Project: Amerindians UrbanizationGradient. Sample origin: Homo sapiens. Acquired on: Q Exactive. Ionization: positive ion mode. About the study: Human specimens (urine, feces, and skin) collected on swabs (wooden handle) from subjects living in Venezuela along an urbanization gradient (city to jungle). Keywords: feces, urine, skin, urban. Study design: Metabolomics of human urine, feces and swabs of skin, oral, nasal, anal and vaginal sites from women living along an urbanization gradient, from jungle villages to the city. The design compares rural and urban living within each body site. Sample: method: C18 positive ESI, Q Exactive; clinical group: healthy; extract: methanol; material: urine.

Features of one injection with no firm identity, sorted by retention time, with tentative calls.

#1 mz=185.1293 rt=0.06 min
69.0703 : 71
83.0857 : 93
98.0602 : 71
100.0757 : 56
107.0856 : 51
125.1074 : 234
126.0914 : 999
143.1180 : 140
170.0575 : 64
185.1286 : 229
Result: Likely formula C9H16N2O2 ([M+H]+, ion C9H17N2O2+).
Candidates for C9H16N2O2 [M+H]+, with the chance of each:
- N-[3-(2-oxopyrrolidin-1-yl)propyl]acetamide, CC(=O)NCCCN1CCCC1=O, p=0.36
- something else, p=0.64
Peak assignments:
- 185.1286: C9H17N2O2+ (precursor)
- 143.1180: C7H15N2O+ (C2H2O lost)
- 126.0914: C7H12NO+ (C2H5NO lost)
- 125.1074: C7H13N2+ (C2H4O2 lost)
- 107.0856: C8H11+ (CH6N2O2 lost)
- 100.0757: C5H10NO+ (C4H7NO lost)
- 98.0602: C5H8NO+ (C4H9NO lost)
- 83.0857: C6H11+
- 69.0703: C5H9+

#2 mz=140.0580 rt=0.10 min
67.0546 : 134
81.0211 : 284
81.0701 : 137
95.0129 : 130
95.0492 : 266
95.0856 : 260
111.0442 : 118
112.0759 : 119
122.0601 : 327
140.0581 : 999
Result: By mass alone: 95.0129 C5H3O2+, 67.0546 C5H7+.

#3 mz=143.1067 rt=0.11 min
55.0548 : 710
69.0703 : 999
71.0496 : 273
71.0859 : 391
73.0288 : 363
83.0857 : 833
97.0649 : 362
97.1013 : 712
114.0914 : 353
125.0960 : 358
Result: Likely formula C8H14O2 ([M+H]+, ion C8H15O2+).
Candidates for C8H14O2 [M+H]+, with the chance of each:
- CCCC1CCCC(=O)O1, p=0.10
- something else, p=0.90
Peak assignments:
- 125.0960: C8H13O+ (H2O lost)
- 97.1013: C7H13+ (CH2O2 lost)
- 97.0649: C6H9O+ (C2H6O lost)
- 83.0857: C6H11+ (C2H4O2 lost)
- 73.0288: C3H5O2+ (C5H10 lost)
- 71.0859: C5H11+ (C3H4O2 lost)
- 71.0496: C4H7O+ (C4H8O lost)
- 69.0703: C5H9+ (C3H6O2 lost)
- 55.0548: C4H7+ (C4H8O2 lost)

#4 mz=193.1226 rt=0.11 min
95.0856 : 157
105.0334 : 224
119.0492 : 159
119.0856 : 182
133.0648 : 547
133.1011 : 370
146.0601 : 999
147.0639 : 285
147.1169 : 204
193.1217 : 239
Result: Ion formula C12H17O2+; adduct and structure open.
Candidates, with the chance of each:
- Jasmonic acid, CCC=CCC1C(=O)CCC1CC(=O)O as [M+H-H2O]+, p=0.27
- CC1(C)C2CC=C(C=CC(=O)O)C1C2 as [M+H]+, p=0.08
- something else, p=0.65
Peak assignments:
- 193.1217: C12H17O2+ (precursor)
- 147.1169: C11H15+ (CH2O2 lost)
- 133.1011: C10H13+ (C2H4O2 lost)
- 133.0648: C9H9O+ (C3H8O lost)
- 119.0856: C9H11+ (C3H6O2 lost)
- 119.0492: C8H7O+ (C4H10O lost)
- 105.0334: C7H5O+ (C5H12O lost)
- 95.0856: C7H11+ (C5H6O2 lost)

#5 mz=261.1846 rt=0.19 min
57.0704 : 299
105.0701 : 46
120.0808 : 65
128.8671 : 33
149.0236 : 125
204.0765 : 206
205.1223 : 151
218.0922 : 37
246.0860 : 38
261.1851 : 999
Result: Losses from the precursor: C4H8 to 205.1223. By mass alone: 105.0701 C8H9+, 57.0704 C4H9+.

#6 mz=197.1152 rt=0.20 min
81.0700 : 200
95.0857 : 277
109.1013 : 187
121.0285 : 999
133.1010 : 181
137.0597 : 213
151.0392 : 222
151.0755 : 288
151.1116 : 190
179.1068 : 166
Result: Ion formula C9H18NaO3+; adduct and structure open. This ion alone may not settle the call. Some main peaks are unassigned, so the spectrum may be mixed.

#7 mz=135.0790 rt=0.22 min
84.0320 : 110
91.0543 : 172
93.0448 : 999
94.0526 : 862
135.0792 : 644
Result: By mass alone: 93.0448 C5H5N2+, 91.0543 C7H7+.

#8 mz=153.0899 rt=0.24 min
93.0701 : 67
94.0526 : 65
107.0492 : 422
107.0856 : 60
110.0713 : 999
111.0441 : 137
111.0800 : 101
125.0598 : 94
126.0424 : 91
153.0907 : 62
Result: Ion formula C9H13O2+; adduct and structure open.

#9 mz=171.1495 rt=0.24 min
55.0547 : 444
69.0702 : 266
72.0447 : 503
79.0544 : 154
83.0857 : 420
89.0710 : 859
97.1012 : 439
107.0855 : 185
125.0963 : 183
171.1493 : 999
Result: Likely formula C9H18N2O ([M+H]+, ion C9H19N2O+).
Peak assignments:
- 171.1493: C9H19N2O+ (precursor)
- 125.0963: C8H13O+ (CH6N2 lost)
- 107.0855: C8H11+ (CH8N2O lost)
- 97.1012: C7H13+ (C2H6N2O lost)
- 89.0710: C3H9N2O+ (C6H10 lost)
- 83.0857: C6H11+ (C3H8N2O lost)
- 79.0544: C6H7+ (C3H12N2O lost)
- 72.0447: C3H6NO+ (C6H13N lost)
- 69.0702: C5H9+
- 55.0547: C4H7+

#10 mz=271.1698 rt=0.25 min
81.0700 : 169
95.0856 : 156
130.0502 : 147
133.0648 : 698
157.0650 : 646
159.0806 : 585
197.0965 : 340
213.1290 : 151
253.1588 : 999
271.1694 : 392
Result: Likely Estrone, CC12CCC3c4ccc(O)cc4CCC3C1CCC2=O or a close isomer (C18H22O2, [M+H]+). Likely class: Steroids and steroid derivatives.
Candidates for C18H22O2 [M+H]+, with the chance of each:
- Estrone, CC12CCC3c4ccc(O)cc4CCC3C1CCC2=O, p=0.26
- CC12CCC(=O)C1C1CCc3cc(O)ccc3C1CC2, p=0.05
- CC12CCC3c4ccc(O)cc4CCC3C1CC(=O)C2, p=0.03
- CC12CCC3c4ccc(O)cc4CCC3C1CC1OC12, p=0.03
- something else, p=0.63
Peak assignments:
- 271.1694: C18H23O2+ (precursor)
- 253.1588: C18H21O+ (H2O lost)
- 197.0965: C14H13O+ (C4H10O lost)
- 159.0806: C11H11O+
- 157.0650: C11H9O+
- 133.0648: C9H9O+
- 95.0856: C7H11+
- 81.0700: C6H9+

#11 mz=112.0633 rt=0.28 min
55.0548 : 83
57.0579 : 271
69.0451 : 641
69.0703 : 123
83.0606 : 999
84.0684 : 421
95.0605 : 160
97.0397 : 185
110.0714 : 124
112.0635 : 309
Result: Losses from the precursor: CO to 84.0684. By mass alone: 97.0397 C4H5N2O+, 95.0605 C5H7N2+, 83.0606 C4H7N2+, 69.0451 C3H5N2+, 55.0548 C4H7+.

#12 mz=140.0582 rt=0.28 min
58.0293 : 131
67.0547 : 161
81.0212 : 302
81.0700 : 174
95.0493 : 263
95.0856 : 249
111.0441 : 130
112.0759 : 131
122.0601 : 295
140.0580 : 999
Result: By mass alone: 67.0547 C5H7+.

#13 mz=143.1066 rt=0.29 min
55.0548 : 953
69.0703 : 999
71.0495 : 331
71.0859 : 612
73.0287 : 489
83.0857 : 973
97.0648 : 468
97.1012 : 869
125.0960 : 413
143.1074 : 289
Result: Likely formula C8H14O2 ([M+H]+, ion C8H15O2+).
Candidates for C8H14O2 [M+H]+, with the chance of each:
- CCCC1CCCC(=O)O1, p=0.10
- something else, p=0.90
Peak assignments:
- 143.1074: C8H15O2+ (precursor)
- 125.0960: C8H13O+ (H2O lost)
- 97.1012: C7H13+ (CH2O2 lost)
- 97.0648: C6H9O+ (C2H6O lost)
- 83.0857: C6H11+ (C2H4O2 lost)
- 73.0287: C3H5O2+ (C5H10 lost)
- 71.0859: C5H11+ (C3H4O2 lost)
- 71.0495: C4H7O+ (C4H8O lost)
- 69.0703: C5H9+ (C3H6O2 lost)
- 55.0548: C4H7+ (C4H8O2 lost)

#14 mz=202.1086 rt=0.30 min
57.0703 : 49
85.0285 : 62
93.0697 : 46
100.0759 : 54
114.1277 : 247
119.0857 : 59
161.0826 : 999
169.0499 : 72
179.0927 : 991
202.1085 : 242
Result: Ion formula C10H12N5+; adduct and structure open.

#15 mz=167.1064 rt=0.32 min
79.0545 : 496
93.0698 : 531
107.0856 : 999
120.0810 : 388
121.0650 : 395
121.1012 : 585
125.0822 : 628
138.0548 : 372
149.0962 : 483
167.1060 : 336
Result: Losses from the precursor: H2O to 149.0962, CH2O2 to 121.1012, C2H6O to 121.0650, C2H4O2 to 107.0856. By mass alone: 121.1012 C9H13+, 120.0810 C8H10N+, 107.0856 C8H11+, 93.0698 C7H9+, 79.0545 C6H7+.

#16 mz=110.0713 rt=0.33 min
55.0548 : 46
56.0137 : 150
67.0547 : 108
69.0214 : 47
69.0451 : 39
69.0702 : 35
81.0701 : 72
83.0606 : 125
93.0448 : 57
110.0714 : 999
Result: Likely formula C5H7N3 ([M+H]+, ion C5H8N3+).

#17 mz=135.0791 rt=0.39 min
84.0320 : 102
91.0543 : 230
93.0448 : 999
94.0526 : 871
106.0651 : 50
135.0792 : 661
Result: By mass alone: 106.0651 C7H8N+, 93.0448 C5H5N2+, 91.0543 C7H7+.

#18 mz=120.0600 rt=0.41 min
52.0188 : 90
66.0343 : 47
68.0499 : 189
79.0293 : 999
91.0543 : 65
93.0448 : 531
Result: Unassigned.

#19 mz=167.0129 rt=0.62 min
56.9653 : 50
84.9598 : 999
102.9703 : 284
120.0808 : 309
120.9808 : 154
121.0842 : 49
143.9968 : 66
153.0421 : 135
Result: Likely calcium adduct ion: CaC5H7N2O2+. This scan alone may not settle the call.

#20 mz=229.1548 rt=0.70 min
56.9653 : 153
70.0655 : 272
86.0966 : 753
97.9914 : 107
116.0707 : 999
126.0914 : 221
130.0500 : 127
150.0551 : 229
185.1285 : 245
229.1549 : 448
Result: Likely formula C11H20N2O3 ([M+H]+, ion C11H21N2O3+). Likely class: Carboxylic acids and derivatives.
Candidates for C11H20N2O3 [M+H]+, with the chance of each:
- H-Ile-Pro-OH, CCC(C)C(N)C(=O)N1CCCC1C(=O)O, p=0.18
- Leucylproline, CC(C)CC(N)C(=O)N1CCCC1C(=O)O, p=0.12
- something else, p=0.70
Peak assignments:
- 229.1549: C11H21N2O3+ (precursor)
- 185.1285: C9H17N2O2+ (C2H4O lost)
- 130.0500: C5H8NO3+ (C6H13N lost)
- 126.0914: C7H12NO+
- 116.0707: C5H10NO2+
- 86.0966: C5H12N+
- 70.0655: C4H8N+

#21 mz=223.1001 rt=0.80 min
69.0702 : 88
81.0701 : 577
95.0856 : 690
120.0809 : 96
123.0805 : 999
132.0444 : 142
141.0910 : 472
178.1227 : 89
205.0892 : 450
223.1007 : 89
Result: Likely formula C9H18O4S ([M+H]+, ion C9H19O4S+). This scan alone may not settle the call.
Candidates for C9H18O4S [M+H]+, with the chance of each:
- C[S+]([O-])CCC(O)CCCCC(=O)O (in silico), p=0.11
- C[S+]([O-])CCCCCC(O)CC(=O)O (in silico), p=0.03
- something else, p=0.86
Peak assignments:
- 223.1007: C9H19O4S+ (precursor)
- 205.0892: C9H17O3S+ (H2O lost)
- 141.0910: C8H13O2+ (CH6O2S lost)
- 123.0805: C8H11O+
- 95.0856: C7H11+
- 81.0701: C6H9+
- 69.0702: C5H9+

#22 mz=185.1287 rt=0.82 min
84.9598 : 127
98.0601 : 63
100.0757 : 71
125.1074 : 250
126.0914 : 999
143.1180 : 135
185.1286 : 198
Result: [M+H]+ of C9H16N2O2, probably N-[3-(2-oxopyrrolidin-1-yl)propyl]acetamide, CC(=O)NCCCN1CCCC1=O. Likely class: Pyrrolidines.
Candidates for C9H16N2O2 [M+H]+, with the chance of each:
- N-[3-(2-oxopyrrolidin-1-yl)propyl]acetamide, CC(=O)NCCCN1CCCC1=O, p=0.75
- something else, p=0.25
Peak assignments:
- 185.1286: C9H17N2O2+ (precursor)
- 143.1180: C7H15N2O+ (C2H2O lost)
- 126.0914: C7H12NO+ (*CCCN1CCCC1=O)
- 125.1074: C7H13N2+ (C2H4O2 lost)
- 100.0757: C5H10NO+ (C4H7NO lost)
- 98.0601: C5H8NO+ (C4H9NO lost)

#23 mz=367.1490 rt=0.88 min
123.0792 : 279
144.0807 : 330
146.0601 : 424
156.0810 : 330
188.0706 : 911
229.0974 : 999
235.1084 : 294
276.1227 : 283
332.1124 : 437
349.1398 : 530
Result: Likely 1-beta-D-Glucopyranosyl-L-tryptophan, NC(Cc1cn(C2OC(CO)C(O)C(O)C2O)c2ccccc12)C(=O)O or a close isomer (C17H22N2O7, [M+H]+).
Candidates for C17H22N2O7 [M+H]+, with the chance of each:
- Tryptophan 2-C-mannoside, NC(Cc1c(C2OC(CO)C(O)C(O)C2O)[nH]c2ccccc12)C(=O)O, p=0.30
- 1-beta-D-Glucopyranosyl-L-tryptophan, NC(Cc1cn(C2OC(CO)C(O)C(O)C2O)c2ccccc12)C(=O)O, p=0.22
- O=C(O)C1Cc2c([nH]c3ccccc23)C(C(O)C(O)C(O)C(O)CO)N1, p=0.03
- something else, p=0.45
Peak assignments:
- 349.1398: C17H21N2O6+ (H2O lost)
- 332.1124: C17H18NO6+ (H2O + NH3 lost)
- 276.1227: C15H18NO4+ (C2H5NO3 lost)
- 235.1084: C12H15N2O3+
- 229.0974: C13H13N2O2+
- 188.0706: C11H10NO2+
- 156.0810: C11H10N+
- 146.0601: C9H8NO+
- 144.0807: C10H10N+

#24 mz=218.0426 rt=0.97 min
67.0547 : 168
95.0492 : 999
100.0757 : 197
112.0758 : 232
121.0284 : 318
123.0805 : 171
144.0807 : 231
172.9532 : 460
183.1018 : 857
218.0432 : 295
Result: Tentative composition C9H9NNaO4+. Some main peaks are unassigned, so the spectrum may be mixed.

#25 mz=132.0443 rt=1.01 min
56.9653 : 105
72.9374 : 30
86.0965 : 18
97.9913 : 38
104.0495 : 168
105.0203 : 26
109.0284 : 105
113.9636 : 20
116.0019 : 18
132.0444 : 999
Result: Ion formula C8H6NO+; adduct and structure open. This ion alone may not settle the call.

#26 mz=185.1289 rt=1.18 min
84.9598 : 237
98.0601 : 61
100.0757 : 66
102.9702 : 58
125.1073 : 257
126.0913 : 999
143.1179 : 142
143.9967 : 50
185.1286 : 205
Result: Likely formula C9H16N2O2 ([M+H]+, ion C9H17N2O2+).
Candidates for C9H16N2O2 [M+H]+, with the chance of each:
- N-[3-(2-oxopyrrolidin-1-yl)propyl]acetamide, CC(=O)NCCCN1CCCC1=O, p=0.51
- something else, p=0.49
Peak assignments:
- 185.1286: C9H17N2O2+ (precursor)
- 143.1179: C7H15N2O+ (C2H2O lost)
- 126.0913: C7H12NO+ (C2H5NO lost)
- 125.1073: C7H13N2+ (C2H4O2 lost)
- 100.0757: C5H10NO+ (C4H7NO lost)
- 98.0601: C5H8NO+ (C4H9NO lost)

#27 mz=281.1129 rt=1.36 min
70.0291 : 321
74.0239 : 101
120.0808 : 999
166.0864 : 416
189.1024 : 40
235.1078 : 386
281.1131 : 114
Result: [M+H]+ of C13H16N2O5; best candidate, uncertain: beta-aspartyl-phenylalanine, NC(CC(=O)NC(Cc1ccccc1)C(=O)O)C(=O)O.
Candidates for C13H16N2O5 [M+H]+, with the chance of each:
- beta-aspartyl-phenylalanine, NC(CC(=O)NC(Cc1ccccc1)C(=O)O)C(=O)O, p=0.62
- Asp-Phe, NC(CC(=O)O)C(=O)NC(Cc1ccccc1)C(=O)O, p=0.05
- something else, p=0.33
Peak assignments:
- 281.1131: C13H17N2O5+ (precursor)
- 235.1078: C12H15N2O3+ (CH2O2 lost)
- 189.1024: C11H13N2O+ (C2H4O4 lost)
- 166.0864: C9H12NO2+
- 120.0808: C8H10N+
- 74.0239: C2H4NO2+
- 70.0291: C3H4NO+

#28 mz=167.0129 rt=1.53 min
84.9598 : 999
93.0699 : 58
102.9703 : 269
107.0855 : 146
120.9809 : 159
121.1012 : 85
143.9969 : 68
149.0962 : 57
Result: Reads as inorganic or metal-containing ion.

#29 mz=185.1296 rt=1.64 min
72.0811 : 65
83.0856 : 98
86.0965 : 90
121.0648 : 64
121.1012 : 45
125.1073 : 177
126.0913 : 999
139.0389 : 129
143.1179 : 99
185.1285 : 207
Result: Likely formula C9H16N2O2 ([M+H]+, ion C9H17N2O2+).
Candidates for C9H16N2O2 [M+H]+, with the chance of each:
- N-[3-(2-oxopyrrolidin-1-yl)propyl]acetamide, CC(=O)NCCCN1CCCC1=O, p=0.35
- something else, p=0.65
Peak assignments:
- 185.1285: C9H17N2O2+ (precursor)
- 143.1179: C7H15N2O+ (C2H2O lost)
- 126.0913: C7H12NO+ (C2H5NO lost)
- 125.1073: C7H13N2+ (C2H4O2 lost)
- 121.0648: C8H9O+ (CH8N2O lost)
- 86.0965: C5H12N+ (C4H5NO2 lost)
- 83.0856: C6H11+
- 72.0811: C4H10N+

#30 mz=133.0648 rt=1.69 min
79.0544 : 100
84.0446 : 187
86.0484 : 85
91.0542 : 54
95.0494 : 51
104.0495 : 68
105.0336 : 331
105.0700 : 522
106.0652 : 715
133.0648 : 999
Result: Tentative composition C9H9O+. This scan alone may not settle the call.

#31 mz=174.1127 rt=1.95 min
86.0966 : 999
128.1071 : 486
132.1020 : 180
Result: [M+H]+ of C8H15NO3; a weak lead is N-acetyl-l-leucine, CC(=O)NC(CC(C)C)C(=O)O or something close to it. Likely class: Carboxylic acids and derivatives.
Candidates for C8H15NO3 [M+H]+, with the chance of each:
- N-acetyl-l-leucine, CC(=O)NC(CC(C)C)C(=O)O, p=0.64
- N-Acetyl-allo-isoleucine, CCC(C)C(NC(C)=O)C(=O)O, p=0.06
- N-acetyl-d-norleucine, CCCCC(NC(C)=O)C(=O)O, p=0.06
- something else, p=0.24
Peak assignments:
- 132.1020: C6H14NO2+ (C2H2O lost)
- 128.1071: C7H14NO+ (CH2O2 lost)
- 86.0966: C5H12N+ (C3H4O3 lost)

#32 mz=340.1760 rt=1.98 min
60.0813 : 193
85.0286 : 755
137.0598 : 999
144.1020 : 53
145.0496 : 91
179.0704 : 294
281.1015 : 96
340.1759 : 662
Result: Likely formula C17H25NO6 ([M+H]+, ion C17H26NO6+). Likely class: Fatty Acyls.
Candidates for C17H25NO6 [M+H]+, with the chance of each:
- COc1cc(CCC(=O)OC(CC(=O)[O-])C[N+](C)(C)C)ccc1O (in silico), p=0.16
- something else, p=0.84
Peak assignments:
- 340.1759: C17H26NO6+ (precursor)
- 281.1015: C14H17O6+ (C3H9N lost)
- 179.0704: C10H11O3+
- 145.0496: C6H9O4+
- 144.1020: C7H14NO2+
- 137.0598: C8H9O2+
- 85.0286: C4H5O2+
- 60.0813: C3H10N+

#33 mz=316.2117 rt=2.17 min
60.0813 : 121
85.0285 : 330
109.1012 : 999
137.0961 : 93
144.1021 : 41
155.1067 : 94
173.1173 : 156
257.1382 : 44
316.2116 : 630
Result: Tentatively the lipid CAR 9:1;O (C16H29NO5, [M+H]+).
Peak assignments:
- 316.2116: C16H30NO5+ (precursor)
- 257.1382: C13H21O5+ (C3H9N lost)
- 173.1173: C9H17O3+
- 155.1067: C9H15O2+
- 144.1021: C7H14NO2+
- 137.0961: C9H13O+
- 109.1012: C8H13+
- 85.0285: C4H5O2+
- 60.0813: C3H10N+

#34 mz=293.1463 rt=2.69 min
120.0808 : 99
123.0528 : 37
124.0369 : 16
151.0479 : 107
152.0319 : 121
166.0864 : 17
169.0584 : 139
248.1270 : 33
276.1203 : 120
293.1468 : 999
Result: Tentatively the lipid FA 8:1 amide of glutamine (C13H22N2O4, [M+Na]+).
Peak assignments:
- 293.1468: C13H22N2NaO4+ (precursor)
- 276.1203: C13H19NNaO4+ (NH3 lost)
- 248.1270: C12H19NNaO3+ (CH3NO lost)
- 169.0584: C5H10N2NaO3+
- 166.0864: C9H12NO2+
- 152.0319: C5H7NNaO3+
- 151.0479: C5H8N2NaO2+
- 124.0369: C4H7NNaO2+
- 123.0528: C4H8N2NaO+
- 120.0808: C8H10N+
